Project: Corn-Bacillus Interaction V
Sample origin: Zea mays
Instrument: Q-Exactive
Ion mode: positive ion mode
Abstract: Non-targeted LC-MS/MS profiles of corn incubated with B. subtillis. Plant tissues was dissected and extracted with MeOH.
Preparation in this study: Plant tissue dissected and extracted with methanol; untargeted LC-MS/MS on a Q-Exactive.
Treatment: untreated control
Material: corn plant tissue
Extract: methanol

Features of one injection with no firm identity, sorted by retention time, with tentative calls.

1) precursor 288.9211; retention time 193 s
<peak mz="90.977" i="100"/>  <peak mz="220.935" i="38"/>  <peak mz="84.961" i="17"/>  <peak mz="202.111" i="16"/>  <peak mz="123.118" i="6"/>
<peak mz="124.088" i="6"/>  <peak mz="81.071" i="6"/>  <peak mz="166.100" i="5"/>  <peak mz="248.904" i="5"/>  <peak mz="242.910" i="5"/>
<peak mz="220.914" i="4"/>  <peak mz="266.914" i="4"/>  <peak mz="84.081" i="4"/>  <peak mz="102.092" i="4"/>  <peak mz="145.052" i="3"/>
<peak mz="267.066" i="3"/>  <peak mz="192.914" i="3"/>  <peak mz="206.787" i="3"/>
Likely inorganic or metal-containing ion.

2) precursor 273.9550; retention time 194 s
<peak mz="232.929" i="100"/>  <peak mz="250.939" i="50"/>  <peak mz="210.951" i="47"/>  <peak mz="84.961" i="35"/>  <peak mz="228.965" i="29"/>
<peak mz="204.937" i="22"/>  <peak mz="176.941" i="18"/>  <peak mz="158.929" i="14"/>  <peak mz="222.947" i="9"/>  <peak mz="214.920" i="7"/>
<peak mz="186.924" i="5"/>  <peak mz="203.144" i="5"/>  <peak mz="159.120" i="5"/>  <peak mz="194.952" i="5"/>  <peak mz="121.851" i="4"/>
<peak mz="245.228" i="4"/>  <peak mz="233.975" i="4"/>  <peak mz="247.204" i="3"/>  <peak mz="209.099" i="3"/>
Likely inorganic or metal-containing ion.

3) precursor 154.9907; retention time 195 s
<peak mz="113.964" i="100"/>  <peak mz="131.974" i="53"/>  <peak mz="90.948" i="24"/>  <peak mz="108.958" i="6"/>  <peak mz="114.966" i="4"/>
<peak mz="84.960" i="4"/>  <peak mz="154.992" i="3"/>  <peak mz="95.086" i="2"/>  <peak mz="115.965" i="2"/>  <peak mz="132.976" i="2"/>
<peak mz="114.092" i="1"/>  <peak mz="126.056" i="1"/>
Likely inorganic or metal-containing ion.

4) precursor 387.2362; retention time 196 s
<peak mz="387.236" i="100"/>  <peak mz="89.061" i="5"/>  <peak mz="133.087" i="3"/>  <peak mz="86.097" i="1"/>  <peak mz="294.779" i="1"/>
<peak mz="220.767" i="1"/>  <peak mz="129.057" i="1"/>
Small ions: 89.061 C4H9O2+, 86.097 C5H12N+. No formula scored well. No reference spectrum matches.

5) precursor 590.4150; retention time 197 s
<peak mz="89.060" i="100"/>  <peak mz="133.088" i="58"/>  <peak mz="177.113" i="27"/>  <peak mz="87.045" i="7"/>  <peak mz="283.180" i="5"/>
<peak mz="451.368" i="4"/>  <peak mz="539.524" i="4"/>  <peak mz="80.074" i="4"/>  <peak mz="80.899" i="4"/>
Tentative composition C27H60NO12+. Likely class: Organooxygen compounds.
Fragment ions: 177.113 C8H17O4+; 89.060 C4H9O2+; 87.045 C4H7O2+

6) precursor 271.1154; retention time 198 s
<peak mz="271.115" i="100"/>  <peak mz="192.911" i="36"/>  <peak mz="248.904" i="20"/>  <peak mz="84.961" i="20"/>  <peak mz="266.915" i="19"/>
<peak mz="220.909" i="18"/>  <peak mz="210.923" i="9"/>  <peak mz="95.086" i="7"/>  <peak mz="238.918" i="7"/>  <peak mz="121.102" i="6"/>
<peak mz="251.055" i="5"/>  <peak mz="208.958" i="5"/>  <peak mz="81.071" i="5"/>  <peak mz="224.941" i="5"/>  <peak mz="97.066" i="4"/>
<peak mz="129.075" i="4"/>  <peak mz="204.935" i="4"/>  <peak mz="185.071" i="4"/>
Likely inorganic or metal-containing ion.

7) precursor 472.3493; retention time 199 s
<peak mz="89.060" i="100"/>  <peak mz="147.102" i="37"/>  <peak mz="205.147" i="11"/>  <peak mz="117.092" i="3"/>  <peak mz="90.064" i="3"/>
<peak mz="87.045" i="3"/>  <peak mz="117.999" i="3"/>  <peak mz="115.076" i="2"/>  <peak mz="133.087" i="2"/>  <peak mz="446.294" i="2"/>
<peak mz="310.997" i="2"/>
Ion C22H50NO9+, likely [M+NH4]+ of C22H46O9; structure open. Likely class: Organooxygen compounds.
Fragment ions: 205.147 C13H19NO+•; 147.102 C7H15O3+; 89.060 C4H9O2+
Candidates for C22H46O9 [M+NH4]+, with the chance of each: CC(CO)OCC(C)OCC(C)OCC(C)OCC(C)OCC(C)OCCOCCO (in silico): 0.14; other: 0.86

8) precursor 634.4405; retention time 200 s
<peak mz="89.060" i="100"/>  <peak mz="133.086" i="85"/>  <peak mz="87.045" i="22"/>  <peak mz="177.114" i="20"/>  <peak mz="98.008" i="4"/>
Tentative composition C29H64NO13+.
Fragment ions: 177.114 C11H15NO+•; 133.086 C6H13O3+; 89.060 C4H9O2+; 87.045 C4H7O2+
Candidates for C29H60O13 [M+NH4]+, with the chance of each: CC(CO)OCC(C)OCC(C)OCC(C)OCC(C)OCCOCCOCCOCCOCCOCCOCCO (in silico): 0.13; CCC(C)COCCOCCOCCOCCOCCOCCOCCOCCOCCOCCOCCOCCO: 0.04; other: 0.83

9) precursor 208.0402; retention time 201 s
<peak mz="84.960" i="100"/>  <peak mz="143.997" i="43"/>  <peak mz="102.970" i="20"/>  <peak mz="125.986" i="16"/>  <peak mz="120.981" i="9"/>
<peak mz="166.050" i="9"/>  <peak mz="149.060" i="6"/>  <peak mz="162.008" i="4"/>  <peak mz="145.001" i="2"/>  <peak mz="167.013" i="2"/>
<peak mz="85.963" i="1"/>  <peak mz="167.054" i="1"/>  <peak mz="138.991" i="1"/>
Probably not a sample metabolite as such: calcium adduct ion, CaC7H10N3O2+.

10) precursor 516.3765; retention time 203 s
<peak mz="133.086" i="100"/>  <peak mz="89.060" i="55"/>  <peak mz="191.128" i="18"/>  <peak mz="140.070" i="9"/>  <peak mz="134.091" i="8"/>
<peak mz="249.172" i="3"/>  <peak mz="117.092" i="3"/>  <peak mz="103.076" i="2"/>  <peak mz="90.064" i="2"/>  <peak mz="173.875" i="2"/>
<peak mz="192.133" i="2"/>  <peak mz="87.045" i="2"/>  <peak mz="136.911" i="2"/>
Tentative composition C24H54NO10+. Likely class: Organooxygen compounds.
Fragment ions: 191.128 C9H19O4+; 133.086 C6H13O3+; 89.060 C4H9O2+
Candidates for C24H50O10 [M+NH4]+, with the chance of each: CC(CO)OCC(C)OCC(C)OCC(C)OCC(C)OCC(C)OCCOCCOCCO (in silico): 0.15; other: 0.85

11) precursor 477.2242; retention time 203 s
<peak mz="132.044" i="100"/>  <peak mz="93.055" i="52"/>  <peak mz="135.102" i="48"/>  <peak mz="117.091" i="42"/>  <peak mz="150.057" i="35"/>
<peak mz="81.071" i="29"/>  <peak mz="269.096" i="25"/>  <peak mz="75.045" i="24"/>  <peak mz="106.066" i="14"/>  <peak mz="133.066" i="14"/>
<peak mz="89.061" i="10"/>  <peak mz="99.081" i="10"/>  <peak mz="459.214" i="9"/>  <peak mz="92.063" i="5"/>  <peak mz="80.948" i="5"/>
Ion C24H33N2O8+, likely [M+H]+ of C24H32N2O8; structure open. Likely class: Benzene and substituted derivatives.
Fragment ions: 459.214 C24H31N2O7+; 135.102 C6H15O3+; 133.066 C9H9O+; 132.044 C8H6NO+; 117.091 C6H13O2+; 106.066 C7H8N+; 99.081 C6H11O+; 93.055 C3H9O3+; 89.061 C4H9O2+; 81.071 C6H9+; 75.045 C3H7O2+

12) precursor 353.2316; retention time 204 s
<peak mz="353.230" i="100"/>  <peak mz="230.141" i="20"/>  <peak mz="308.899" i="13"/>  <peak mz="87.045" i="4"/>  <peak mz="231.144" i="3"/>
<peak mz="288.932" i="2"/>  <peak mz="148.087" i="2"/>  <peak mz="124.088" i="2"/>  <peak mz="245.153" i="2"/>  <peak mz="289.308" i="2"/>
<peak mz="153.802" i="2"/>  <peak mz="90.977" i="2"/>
Tentative composition C20H33O5+. This scan alone may not settle the call.

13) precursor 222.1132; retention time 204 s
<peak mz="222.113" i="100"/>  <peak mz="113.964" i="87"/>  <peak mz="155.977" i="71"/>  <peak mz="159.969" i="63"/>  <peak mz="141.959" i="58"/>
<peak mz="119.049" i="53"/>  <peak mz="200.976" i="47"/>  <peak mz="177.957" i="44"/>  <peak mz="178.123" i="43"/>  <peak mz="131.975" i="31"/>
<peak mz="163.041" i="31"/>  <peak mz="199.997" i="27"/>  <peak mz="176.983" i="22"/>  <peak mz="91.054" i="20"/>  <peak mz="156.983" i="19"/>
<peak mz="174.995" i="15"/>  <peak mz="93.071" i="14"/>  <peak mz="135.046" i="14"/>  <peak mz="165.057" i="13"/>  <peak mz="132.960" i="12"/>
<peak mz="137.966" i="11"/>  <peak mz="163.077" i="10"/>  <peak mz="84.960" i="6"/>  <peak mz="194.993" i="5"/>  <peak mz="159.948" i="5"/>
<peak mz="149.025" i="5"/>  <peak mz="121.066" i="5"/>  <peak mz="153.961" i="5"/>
Ion formula C12H16NO3+; adduct and structure open. This scan alone may not settle the call. Much of the strong signal is not assigned to this ion.

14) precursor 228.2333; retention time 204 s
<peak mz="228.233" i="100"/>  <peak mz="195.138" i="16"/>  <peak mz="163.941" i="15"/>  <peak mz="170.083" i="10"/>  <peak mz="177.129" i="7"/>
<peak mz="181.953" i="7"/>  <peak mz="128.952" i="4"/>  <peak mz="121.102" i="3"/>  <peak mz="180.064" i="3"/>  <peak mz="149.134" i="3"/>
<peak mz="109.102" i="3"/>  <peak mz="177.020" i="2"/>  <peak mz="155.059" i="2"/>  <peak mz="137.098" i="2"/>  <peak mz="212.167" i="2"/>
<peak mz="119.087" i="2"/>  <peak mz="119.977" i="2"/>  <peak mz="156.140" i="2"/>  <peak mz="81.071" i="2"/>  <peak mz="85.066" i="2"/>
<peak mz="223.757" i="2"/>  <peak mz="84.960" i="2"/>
Tentative composition C14H30NO+. This scan alone may not settle the call.

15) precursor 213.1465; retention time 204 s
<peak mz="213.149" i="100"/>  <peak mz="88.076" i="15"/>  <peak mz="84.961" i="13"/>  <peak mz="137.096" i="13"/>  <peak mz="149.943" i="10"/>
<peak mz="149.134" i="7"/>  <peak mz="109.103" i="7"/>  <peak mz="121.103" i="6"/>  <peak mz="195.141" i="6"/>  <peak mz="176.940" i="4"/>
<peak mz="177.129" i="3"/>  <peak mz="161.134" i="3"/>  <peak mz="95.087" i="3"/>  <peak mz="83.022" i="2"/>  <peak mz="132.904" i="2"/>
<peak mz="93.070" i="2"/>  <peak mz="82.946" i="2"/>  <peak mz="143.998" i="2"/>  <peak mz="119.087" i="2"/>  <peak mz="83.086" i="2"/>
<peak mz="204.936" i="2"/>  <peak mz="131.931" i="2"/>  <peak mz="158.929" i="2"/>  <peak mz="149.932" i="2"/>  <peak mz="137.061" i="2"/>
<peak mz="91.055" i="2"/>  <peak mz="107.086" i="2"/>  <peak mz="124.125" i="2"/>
No formula scored well. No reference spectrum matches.
